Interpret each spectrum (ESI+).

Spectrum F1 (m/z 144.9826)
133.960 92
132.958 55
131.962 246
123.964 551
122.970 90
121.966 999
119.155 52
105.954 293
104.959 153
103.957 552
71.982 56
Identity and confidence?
Reads as inorganic or metal-containing ion. Confidence 0.80. Eluted at 821 s.

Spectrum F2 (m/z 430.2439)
430.242 110 C21H36NO8+ (precursor)
242.141 80 C12H20NO4+
217.127 161
216.124 999 C10H18NO4+
159.066 533 C7H11O4+
128.104 47
123.118 165 C9H15+
115.039 106 C5H7O3+
102.090 67 C5H12NO+
99.043 110 C5H7O2+
What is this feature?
[M+H]+ of C21H35NO8, probably COC(=O)CCC(=O)OCCN1C(C)(C)CC(OC(=O)CCC(=O)OC)CC1(C)C. Likely class: Carboxylic acids and derivatives. Confidence 0.77. Eluted at 212 s.
Structure candidates for C21H35NO8 [M+H]+, most likely first: COC(=O)CCC(=O)OCCN1C(C)(C)CC(OC(=O)CCC(=O)OC)CC1(C)C, p=77% | something else, p=23%

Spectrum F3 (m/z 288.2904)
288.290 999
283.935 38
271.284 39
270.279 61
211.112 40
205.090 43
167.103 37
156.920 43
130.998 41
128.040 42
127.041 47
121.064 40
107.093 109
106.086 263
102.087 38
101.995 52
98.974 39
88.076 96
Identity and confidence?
Best ion formula, uncertain: C17H38NO2+. Eluted at 332 s.

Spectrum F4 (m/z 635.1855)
635.183 230 C24H35N4O14S+ (precursor)
475.131 128
474.138 250
473.133 999
355.086 101
354.094 130
353.092 910
336.073 129
318.060 108
311.082 688 C12H15N4O4S+
217.081 120
198.092 95
187.147 108 C14H19+
173.128 140 C8H17N2O2+
156.077 410 C6H10N3O2+
156.013 120
129.103 168 C6H13N2O+
124.043 99 C3H10NO2S+
Best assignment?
Likely COc1cc(NS(=O)(=O)c2ccc(NC3OC(CO)C(OC4OC(CO)C(O)C(O)C4O)C(O)C3O)cc2)nc(OC)n1 or a close isomer (C24H34N4O14S, [M+H]+). Confidence 0.71. Eluted at 199 s.
Structure candidates for C24H34N4O14S [M+H]+, most likely first: COc1cc(NS(=O)(=O)c2ccc(NC3OC(CO)C(OC4OC(CO)C(O)C(O)C4O)C(O)C3O)cc2)nc(OC)n1, p=71% | something else, p=29%

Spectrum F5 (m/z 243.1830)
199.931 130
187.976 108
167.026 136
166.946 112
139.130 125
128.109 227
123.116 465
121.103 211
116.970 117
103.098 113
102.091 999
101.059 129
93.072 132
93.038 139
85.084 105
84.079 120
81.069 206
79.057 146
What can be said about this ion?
Low-mass fragments fit 103.098 C3H11N4+, 84.079 C5H10N+. Eluted at 120 s.

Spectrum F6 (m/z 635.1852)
635.182 319 C24H35N4O14S+ (precursor)
474.135 225
473.134 999 C18H25N4O9S+
455.127 85
354.095 203
353.091 789
318.063 207
312.086 101
311.081 638 C12H15N4O4S+
286.095 61
252.084 119
218.023 102
156.078 432 C6H10N3O2+
156.011 94 C6H6NO2S+
150.058 69 C5H12NO2S+
134.062 80
127.040 85 C6H7O3+
108.045 145 C6H6NO+
Identity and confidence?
Likely COc1cc(NS(=O)(=O)c2ccc(NC3OC(CO)C(OC4OC(CO)C(O)C(O)C4O)C(O)C3O)cc2)nc(OC)n1 or a close isomer (C24H34N4O14S, [M+H]+). Confidence 0.73. Eluted at 195 s.
Structure candidates for C24H34N4O14S [M+H]+, most likely first: COc1cc(NS(=O)(=O)c2ccc(NC3OC(CO)C(OC4OC(CO)C(O)C(O)C4O)C(O)C3O)cc2)nc(OC)n1, p=73% | something else, p=27%

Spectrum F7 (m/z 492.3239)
420.235 87
419.232 289 C24H36O4P+ (C4H11N lost)
381.330 66
364.177 277
363.172 999 C20H28O4P+
362.959 66
308.114 244
307.111 828 C16H20O4P+
295.154 70
252.051 145
251.049 681
217.843 71
199.021 78
184.893 67
175.011 65
158.093 65
147.119 71
87.050 95
What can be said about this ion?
[M+NH4]+ of C28H43O4P; best candidate, uncertain: bis(2,4-ditert-butylphenyl) hydrogen phosphate, CC(C)(C)c1ccc(OP(=O)(O)Oc2ccc(C(C)(C)C)cc2C(C)(C)C)c(C(C)(C)C)c1. Likely class: Organic phosphoric acids and derivatives. Confidence 0.58. Eluted at 504 s.
Structure candidates for C28H43O4P [M+NH4]+, most likely first: bis(2,4-ditert-butylphenyl) hydrogen phosphate, CC(C)(C)c1ccc(OP(=O)(O)Oc2ccc(C(C)(C)C)cc2C(C)(C)C)c(C(C)(C)C)c1, p=58% | bis(2,6-ditert-butylphenyl) hydrogen phosphate, CC(C)(C)c1cccc(C(C)(C)C)c1OP(=O)(O)Oc1c(C(C)(C)C)cccc1C(C)(C)C, p=4% | bis(3,5-ditert-butylphenyl) hydrogen phosphate, CC(C)(C)c1cc(OP(=O)(O)Oc2cc(C(C)(C)C)cc(C(C)(C)C)c2)cc(C(C)(C)C)c1, p=3% | something else, p=35%

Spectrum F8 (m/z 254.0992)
235.050 136
212.233 203
210.880 119
186.117 208
174.106 106
173.100 167
172.096 999
168.072 102
158.092 113
135.126 147
123.115 147
114.085 104
113.080 119
102.064 115
101.059 214 C5H9O2+
89.047 149
88.049 175
87.045 971 C4H7O2+
Annotation?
Ion C10H17NNaO5+, likely [M+Na]+ of C10H17NO5; structure open. Likely class: Carboxylic acids and derivatives. A better scan would help confirm this. Confidence 0.72. Eluted at 772 s.
Structure candidates for C10H17NO5 [M+Na]+, most likely first: 2-[acetyl(2-acetyloxyethyl)amino]ethyl acetate, CC(=O)OCCN(CCOC(C)=O)C(C)=O, p=37% | something else, p=63%

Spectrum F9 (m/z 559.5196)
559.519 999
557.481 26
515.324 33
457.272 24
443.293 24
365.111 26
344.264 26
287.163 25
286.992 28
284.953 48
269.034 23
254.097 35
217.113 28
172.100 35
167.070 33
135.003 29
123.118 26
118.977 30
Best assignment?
Best ion formula, uncertain: C34H68N2NaO2+. This ion alone may not settle the call. Eluted at 767 s.

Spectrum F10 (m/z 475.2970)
431.308 45
419.233 70 C24H36O4P+ (C4H8 lost)
364.177 160
363.171 447 C20H28O4P+
352.843 55
325.122 44
309.121 75
308.113 181
307.109 695 C16H20O4P+
271.107 52 C13H20O4P+
253.048 67
252.050 203
251.047 999
233.986 52
175.019 99
147.117 62 C11H15+
133.983 53
110.129 47
Best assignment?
[M+H]+ of C28H43O4P; best candidate, uncertain: bis(2,4-ditert-butylphenyl) hydrogen phosphate, CC(C)(C)c1ccc(OP(=O)(O)Oc2ccc(C(C)(C)C)cc2C(C)(C)C)c(C(C)(C)C)c1. Likely class: Organic phosphoric acids and derivatives. Confidence 0.67. Eluted at 502 s.
Structure candidates for C28H43O4P [M+H]+, most likely first: bis(2,4-ditert-butylphenyl) hydrogen phosphate, CC(C)(C)c1ccc(OP(=O)(O)Oc2ccc(C(C)(C)C)cc2C(C)(C)C)c(C(C)(C)C)c1, p=67% | something else, p=33%

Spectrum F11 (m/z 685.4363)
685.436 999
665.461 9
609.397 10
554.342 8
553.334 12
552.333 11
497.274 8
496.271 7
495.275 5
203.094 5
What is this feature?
Best ion formula, uncertain: C42H63NaO4P+. This ion alone may not settle the call. Eluted at 687 s.

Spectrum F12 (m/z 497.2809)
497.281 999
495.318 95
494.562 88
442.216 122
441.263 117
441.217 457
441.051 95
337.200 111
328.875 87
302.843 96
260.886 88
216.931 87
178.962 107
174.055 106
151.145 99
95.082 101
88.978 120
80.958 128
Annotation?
Best ion formula, uncertain: C28H43NaO4P+. This ion alone may not settle the call. Eluted at 504 s.

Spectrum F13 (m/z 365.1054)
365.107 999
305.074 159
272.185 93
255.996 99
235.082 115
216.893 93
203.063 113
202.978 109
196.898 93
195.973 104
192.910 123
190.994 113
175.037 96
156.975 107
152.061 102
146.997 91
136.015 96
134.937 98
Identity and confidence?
Best ion formula, uncertain: C12H22NaO11+. A better scan would help confirm this. Eluted at 79 s.

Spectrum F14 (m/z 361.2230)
185.081 215 C9H13O4+
158.020 45
157.015 66 C6H5O5+
139.003 289
131.020 47
130.022 60
129.019 999 C5H5O4+
111.008 324 C5H3O3+
Which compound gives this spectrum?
Likely Tributyl citrate, CCCCOC(=O)CC(O)(CC(=O)OCCCC)C(=O)OCCCC or a close isomer (C18H32O7, [M+H]+). Likely class: Carboxylic acids and derivatives. Confidence 0.90. Eluted at 460 s.
Structure candidates for C18H32O7 [M+H]+, most likely first: Tributyl citrate, CCCCOC(=O)CC(O)(CC(=O)OCCCC)C(=O)OCCCC, p=39% | dibutyl 2-(1-butylperoxyethenyl)-2-hydroxybutanedioate, C=C(OOCCCC)C(O)(CC(=O)OCCCC)C(=O)OCCCC, p=5% | tris(2-methylpropyl) 2-hydroxypropane-1,2,3-tricarboxylate, CC(C)COC(=O)CC(O)(CC(=O)OCC(C)C)C(=O)OCC(C)C, p=4% | something else, p=52%

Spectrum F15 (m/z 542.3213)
542.327 108 C26H50NNaO7P+ (precursor)
484.244 79 C22H40NNaO7P+ (C4H10 lost)
483.246 164 C23H41NaO7P+ (C3H9N lost)
473.215 99
458.236 71
457.233 235 C21H39NaO7P+ (C5H11N lost)
377.263 75
338.277 70
337.273 530
217.118 106
207.998 182 C3H8NNaO6P+
195.005 75
184.074 999
176.995 75
146.982 394 C2H5NaO4P+
109.102 93 C8H13+
95.086 71 C7H11+
86.096 70 C5H12N+
Best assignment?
Best ion formula, uncertain: C26H50NNaO7P+. Likely class: Glycerophospholipids. A better scan would help confirm this. Confidence 0.72. Eluted at 377 s.

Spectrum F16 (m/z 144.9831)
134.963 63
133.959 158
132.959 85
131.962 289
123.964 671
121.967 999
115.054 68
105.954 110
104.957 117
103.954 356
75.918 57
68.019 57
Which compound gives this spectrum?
Reads as inorganic or metal-containing ion. Confidence 0.80. Eluted at 789 s.

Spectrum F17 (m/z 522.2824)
462.205 76
461.202 372
385.279 83
351.271 124
350.277 142
339.280 86
338.274 302
337.274 553 C21H37O3+
263.239 204 C18H31O+
184.075 999
173.021 152 C3H10O6P+
167.979 102
133.099 100
124.999 158 C2H6O4P+
109.100 112 C8H13+
108.044 87 C6H6NO+
98.983 226 H4O4P+
88.037 147
Best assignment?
A weak lead: LPS 18:2, C24H44NO9P, [M+H]+. A better scan would help confirm this. Confidence 0.54. Eluted at 379 s.

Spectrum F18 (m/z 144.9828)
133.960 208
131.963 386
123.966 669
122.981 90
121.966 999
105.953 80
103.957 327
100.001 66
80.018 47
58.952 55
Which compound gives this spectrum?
Reads as inorganic or metal-containing ion. Confidence 0.80. Eluted at 823 s.

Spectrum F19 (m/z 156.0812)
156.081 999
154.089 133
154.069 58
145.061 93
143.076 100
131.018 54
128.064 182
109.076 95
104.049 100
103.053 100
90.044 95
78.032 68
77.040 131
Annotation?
Composition C11H10N+; not identified further. A better scan would help confirm this. Eluted at 631 s.

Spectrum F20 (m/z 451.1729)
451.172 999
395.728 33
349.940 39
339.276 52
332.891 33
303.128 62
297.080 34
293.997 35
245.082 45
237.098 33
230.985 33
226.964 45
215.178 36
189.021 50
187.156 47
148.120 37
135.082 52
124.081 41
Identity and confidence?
Best ion formula, uncertain: C24H28NaO7+. This ion alone may not settle the call. Eluted at 324 s.

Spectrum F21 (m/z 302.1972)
302.196 277 C15H28NO5+ (precursor)
279.923 51
245.895 53
244.069 66
214.939 68
206.891 51
165.000 60
142.027 60
124.119 96
123.116 415 C9H15+
121.099 49
103.094 83
102.091 999 C5H12NO+
98.976 54
95.089 51
93.072 64
84.080 131 C5H10N+
81.072 54
Best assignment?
Best ion formula, uncertain: C15H28NO5+. A better scan would help confirm this. Confidence 0.71. Eluted at 55 s.
Structure candidates for C15H27NO5 [M+H]+, most likely first: CC1(C)CC(OC(=O)CCC(=O)O)CC(C)(C)N1CCO, p=15% | CCON1C(C)(C)CC(OC(=O)CCC(=O)O)CC1(C)C, p=4% | something else, p=81%

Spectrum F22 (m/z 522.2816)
350.270 55 C21H36NO3+
339.280 94
338.277 188
337.273 999 C21H37O3+
264.238 113
189.164 47 C14H21+
175.147 55 C13H19+
173.022 55
161.133 87 C12H17+
147.113 79
123.118 60 C9H15+
121.101 75 C9H13+
109.101 111 C8H13+
105.069 93 C8H9+
97.101 58 C7H13+
95.086 111 C7H11+
93.071 78 C7H9+
88.041 65 C3H6NO2+
Identity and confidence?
Best ion formula, uncertain: C24H45NO9P+. Confidence 0.59. Eluted at 370 s.

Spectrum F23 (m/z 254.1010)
252.178 96
252.128 124
237.110 119
222.138 110
213.237 114
212.241 220
195.115 119
173.141 102
172.097 994
158.085 117
139.112 107 C9H15O+
112.078 396
102.063 105
101.063 138
97.020 126
87.065 140
87.044 999 C4H7O2+
50.953 107
Identity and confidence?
[M+Na]+ of C10H17NO5; best candidate, uncertain: 2-[acetyl(2-acetyloxyethyl)amino]ethyl acetate, CC(=O)OCCN(CCOC(C)=O)C(C)=O. A better scan would help confirm this. Confidence 0.59. Eluted at 805 s.
Structure candidates for C10H17NO5 [M+Na]+, most likely first: 2-[acetyl(2-acetyloxyethyl)amino]ethyl acetate, CC(=O)OCCN(CCOC(C)=O)C(C)=O, p=59% | something else, p=41%

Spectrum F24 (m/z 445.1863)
287.045 79
165.054 370 C9H9O3+
149.062 195
144.072 79
135.081 350 C9H11O+
133.068 297
131.004 115
129.056 155 C6H9O3+
121.064 87 C8H9O+
119.086 999 C9H11+
119.051 126 C8H7O+
111.045 158 C6H7O2+
107.085 246 C8H11+
105.070 120 C8H9+
103.056 86 C8H7+
93.069 91 C7H9+
91.055 120 C7H7+
78.055 79
Which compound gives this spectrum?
Best ion formula, uncertain: C24H29O8+. Confidence 0.56. Eluted at 301 s.

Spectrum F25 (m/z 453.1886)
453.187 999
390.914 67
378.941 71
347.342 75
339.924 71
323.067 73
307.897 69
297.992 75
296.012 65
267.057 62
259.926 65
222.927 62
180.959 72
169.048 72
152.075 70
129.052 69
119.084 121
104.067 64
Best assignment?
Best ion formula, uncertain: C24H30NaO7+. This ion alone may not settle the call. Eluted at 295 s.

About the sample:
Sample origin: Homo sapiens
Instrument: maXis
Sample: method: RPLC positive mode, maXis impact HD; material: breast milk
Title: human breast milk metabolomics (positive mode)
